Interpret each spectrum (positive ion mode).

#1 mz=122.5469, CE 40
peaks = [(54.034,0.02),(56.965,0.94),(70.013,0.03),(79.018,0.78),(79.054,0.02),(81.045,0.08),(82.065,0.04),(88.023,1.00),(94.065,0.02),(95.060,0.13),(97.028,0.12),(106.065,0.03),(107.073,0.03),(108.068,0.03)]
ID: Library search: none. Formula: undetermined. The spectrum may be mixed. Retention time: 17.0 min.

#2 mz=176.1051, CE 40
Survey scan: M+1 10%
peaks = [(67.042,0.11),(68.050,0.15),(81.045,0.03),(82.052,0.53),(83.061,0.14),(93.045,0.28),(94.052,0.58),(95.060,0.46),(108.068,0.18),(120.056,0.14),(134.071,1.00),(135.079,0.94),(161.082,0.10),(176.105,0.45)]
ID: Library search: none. Formula: undetermined. Retention time: 17.1 min.

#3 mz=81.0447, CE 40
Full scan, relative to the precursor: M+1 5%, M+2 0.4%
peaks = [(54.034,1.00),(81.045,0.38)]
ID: C4H5N2+; most likely C4H4N2 as [M+H]+. No structure assigned. Confidence 0.88. Retention time: 17.0 min.
Ranked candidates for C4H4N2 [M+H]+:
- Pyrimidine, c1cncnc1, p=0.11
- Pyrazine, c1cnccn1, p=0.11
- Pyridazine, c1ccnnc1, p=0.11
- not listed, p=0.67

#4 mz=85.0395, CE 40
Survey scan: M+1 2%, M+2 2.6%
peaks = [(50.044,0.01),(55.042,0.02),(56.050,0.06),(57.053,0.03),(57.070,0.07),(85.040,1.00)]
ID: Ion formula probably C3H5N2O+. Retention time: 17.1 min.

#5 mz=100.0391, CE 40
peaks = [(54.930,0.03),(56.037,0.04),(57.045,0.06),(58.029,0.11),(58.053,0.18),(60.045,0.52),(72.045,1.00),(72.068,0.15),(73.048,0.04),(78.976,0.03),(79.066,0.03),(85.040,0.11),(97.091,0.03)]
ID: C4H6NO2+; most likely C4H5NO2 as [M+H]+. No structure assigned. Confidence 0.72. The spectrum may be mixed. Retention time: 17.1 min.

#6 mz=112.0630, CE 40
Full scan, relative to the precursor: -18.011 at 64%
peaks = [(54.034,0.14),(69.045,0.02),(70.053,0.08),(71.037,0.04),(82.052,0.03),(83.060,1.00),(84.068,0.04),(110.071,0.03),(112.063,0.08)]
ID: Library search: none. Formula: undetermined. Retention time: 17.1 min.

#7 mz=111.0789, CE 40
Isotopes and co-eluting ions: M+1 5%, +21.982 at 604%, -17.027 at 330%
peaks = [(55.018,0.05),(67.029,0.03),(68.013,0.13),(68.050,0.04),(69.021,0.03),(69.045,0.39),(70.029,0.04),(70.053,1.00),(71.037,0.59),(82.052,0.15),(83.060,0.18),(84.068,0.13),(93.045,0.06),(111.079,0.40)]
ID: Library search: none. Formula: undetermined. Mass differences fit HCN to 84.068. Retention time: 17.1 min.

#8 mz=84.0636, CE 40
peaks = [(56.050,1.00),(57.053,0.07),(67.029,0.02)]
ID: C4H7N2+; most likely C4H6N2 as [M+H]+. No structure assigned. The selected precursor is its M+1 isotope peak. Confidence 0.92. The spectrum may be mixed. Retention time: 17.1 min.

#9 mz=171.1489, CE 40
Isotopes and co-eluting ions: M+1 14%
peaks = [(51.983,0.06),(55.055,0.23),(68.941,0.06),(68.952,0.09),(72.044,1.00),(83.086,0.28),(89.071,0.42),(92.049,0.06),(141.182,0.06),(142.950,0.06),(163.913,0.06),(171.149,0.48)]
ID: C9H19N2O+; most likely C9H18N2O as [M+H]+. No structure assigned. Confidence 0.87. Retention time: 17.0 min.
Ranked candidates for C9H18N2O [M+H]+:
- 3-Cyclohexyl-1,1-dimethylurea, CN(C)C(=O)NC1CCCCC1, p=0.27
- not listed, p=0.73

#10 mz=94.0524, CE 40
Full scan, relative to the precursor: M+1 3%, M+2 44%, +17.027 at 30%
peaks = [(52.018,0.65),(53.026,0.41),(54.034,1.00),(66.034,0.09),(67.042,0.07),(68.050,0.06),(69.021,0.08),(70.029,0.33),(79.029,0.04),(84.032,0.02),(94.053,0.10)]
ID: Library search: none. Formula: undetermined. Retention time: 17.1 min.

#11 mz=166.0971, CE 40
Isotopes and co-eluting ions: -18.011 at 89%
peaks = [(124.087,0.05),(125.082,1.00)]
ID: The ion is C8H12N3O+. This ion alone may not settle the call. Much of the strong signal is not assigned to this ion. Retention time: 17.1 min.

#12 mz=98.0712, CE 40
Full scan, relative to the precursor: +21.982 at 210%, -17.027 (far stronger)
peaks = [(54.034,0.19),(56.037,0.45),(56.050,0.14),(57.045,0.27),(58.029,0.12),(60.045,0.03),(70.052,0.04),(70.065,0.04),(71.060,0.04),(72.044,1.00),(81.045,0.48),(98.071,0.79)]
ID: C4H8N3+; most likely C4H7N3 as [M+H]+. No structure assigned. Confidence 0.86. Retention time: 17.1 min.

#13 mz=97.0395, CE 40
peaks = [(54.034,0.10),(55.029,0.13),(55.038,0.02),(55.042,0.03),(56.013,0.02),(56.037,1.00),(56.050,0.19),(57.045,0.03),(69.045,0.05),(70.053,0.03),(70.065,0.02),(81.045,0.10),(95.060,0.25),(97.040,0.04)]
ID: Ion formula probably C4H5N2O+. Confidence 0.72. The spectrum may be mixed. Retention time: 17.1 min.

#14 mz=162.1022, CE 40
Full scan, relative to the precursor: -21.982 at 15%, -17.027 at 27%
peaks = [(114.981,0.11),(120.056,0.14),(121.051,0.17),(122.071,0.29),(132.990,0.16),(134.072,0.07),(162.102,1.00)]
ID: Ion formula probably C9H12N3+. This spectrum alone may not be enough to confirm it. Confidence 0.79. Retention time: 17.0 min.

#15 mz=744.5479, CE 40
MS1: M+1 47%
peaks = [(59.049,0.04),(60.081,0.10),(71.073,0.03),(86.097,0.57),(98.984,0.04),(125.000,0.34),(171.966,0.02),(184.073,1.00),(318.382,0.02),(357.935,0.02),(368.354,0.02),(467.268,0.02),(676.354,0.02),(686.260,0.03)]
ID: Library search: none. Formula: undetermined. Retention time: 16.9 min.

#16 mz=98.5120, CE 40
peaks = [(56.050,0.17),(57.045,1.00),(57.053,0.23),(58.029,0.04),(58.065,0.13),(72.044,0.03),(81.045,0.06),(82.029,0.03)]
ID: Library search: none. Formula: undetermined. The spectrum may be mixed. Retention time: 17.0 min.

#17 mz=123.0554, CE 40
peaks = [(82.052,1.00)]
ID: C6H7N2O+; most likely C6H6N2O as [M+H]+. No structure assigned. A better scan would help confirm this. Confidence 0.71. The spectrum may be mixed. Retention time: 17.1 min.
Ranked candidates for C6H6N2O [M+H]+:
- 2-Acetylpyrazine, CC(=O)c1cnccn1, p=0.20
- 3H-pyrrolo[1,2-a]imidazol-5-ol, Oc1ccc2n1CC=N2, p=0.03
- not listed, p=0.77

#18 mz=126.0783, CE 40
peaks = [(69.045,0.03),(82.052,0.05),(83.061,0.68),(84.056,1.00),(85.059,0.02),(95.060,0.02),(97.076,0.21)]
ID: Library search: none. Formula: undetermined. The spectrum may be mixed. Retention time: 17.1 min.

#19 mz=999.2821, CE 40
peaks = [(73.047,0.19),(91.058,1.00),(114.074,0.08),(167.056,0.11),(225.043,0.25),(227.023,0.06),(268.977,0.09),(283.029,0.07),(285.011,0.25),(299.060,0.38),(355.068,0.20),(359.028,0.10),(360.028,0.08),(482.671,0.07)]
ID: Reads as siloxane background ion. Confidence 0.95. Retention time: 16.9 min.

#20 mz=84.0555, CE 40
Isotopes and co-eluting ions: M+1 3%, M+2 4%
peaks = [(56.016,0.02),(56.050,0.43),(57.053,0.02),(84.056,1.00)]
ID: The ion is C3H6N3+. A better scan would help confirm this. Retention time: 17.1 min.

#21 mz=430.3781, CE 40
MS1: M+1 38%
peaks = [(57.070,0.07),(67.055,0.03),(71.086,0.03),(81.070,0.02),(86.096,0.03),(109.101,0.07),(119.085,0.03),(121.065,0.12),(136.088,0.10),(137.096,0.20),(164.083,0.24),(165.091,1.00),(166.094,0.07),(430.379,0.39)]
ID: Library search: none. Formula: undetermined. Retention time: 17.0 min.

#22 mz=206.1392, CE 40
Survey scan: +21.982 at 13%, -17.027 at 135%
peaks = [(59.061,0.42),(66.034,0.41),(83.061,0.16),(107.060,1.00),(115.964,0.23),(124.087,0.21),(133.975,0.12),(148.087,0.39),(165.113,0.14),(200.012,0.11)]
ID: Ion formula probably C10H16N5+. A better scan would help confirm this. Confidence 0.88. Retention time: 16.9 min.

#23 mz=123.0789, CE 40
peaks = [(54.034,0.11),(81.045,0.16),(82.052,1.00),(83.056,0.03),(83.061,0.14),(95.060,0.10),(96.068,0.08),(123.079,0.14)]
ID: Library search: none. Formula: undetermined. Retention time: 17.0 min.

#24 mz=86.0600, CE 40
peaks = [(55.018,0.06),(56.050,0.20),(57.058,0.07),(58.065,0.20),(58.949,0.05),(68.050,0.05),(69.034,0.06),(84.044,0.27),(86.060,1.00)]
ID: Ion formula probably C4H8NO+. Confidence 0.68. Retention time: 17.0 min.

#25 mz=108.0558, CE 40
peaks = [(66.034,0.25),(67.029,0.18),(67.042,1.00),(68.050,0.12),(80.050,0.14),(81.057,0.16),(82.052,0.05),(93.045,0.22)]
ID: C5H6N3+; most likely C5H5N3 as [M+H]+. No structure assigned. Confidence 0.84. The spectrum may be mixed. Retention time: 17.1 min.

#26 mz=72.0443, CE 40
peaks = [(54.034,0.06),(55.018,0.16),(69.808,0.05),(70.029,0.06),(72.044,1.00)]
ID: The ion is C3H6NO+. Confidence 1.00. Retention time: 17.1 min.
Ranked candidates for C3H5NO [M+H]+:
- Acrylamide, C=CC(N)=O, p=0.14
- not listed, p=0.86

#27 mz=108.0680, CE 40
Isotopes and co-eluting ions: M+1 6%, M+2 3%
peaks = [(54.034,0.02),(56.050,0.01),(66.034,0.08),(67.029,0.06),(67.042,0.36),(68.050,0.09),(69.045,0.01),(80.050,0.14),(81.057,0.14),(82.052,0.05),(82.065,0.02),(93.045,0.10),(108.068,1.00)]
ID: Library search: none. Formula: undetermined. Mass differences fit HCN to 81.057. Retention time: 17.0 min.

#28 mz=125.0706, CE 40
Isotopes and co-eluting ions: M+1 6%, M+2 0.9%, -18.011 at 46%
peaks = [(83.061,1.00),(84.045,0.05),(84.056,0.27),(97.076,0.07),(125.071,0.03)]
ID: C6H9N2O+; most likely C6H8N2O as [M+H]+. No structure assigned. Confidence 0.76. Retention time: 17.0 min.

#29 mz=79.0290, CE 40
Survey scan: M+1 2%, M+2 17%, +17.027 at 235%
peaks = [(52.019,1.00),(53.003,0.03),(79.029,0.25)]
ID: C4H3N2+; most likely C4H2N2 as [M+H]+. No structure assigned. Confidence 0.84. Retention time: 17.1 min.

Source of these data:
Sample origin: Canis lupus familiaris
MS platform: Thermo Q Exactive Orbitrap
Sample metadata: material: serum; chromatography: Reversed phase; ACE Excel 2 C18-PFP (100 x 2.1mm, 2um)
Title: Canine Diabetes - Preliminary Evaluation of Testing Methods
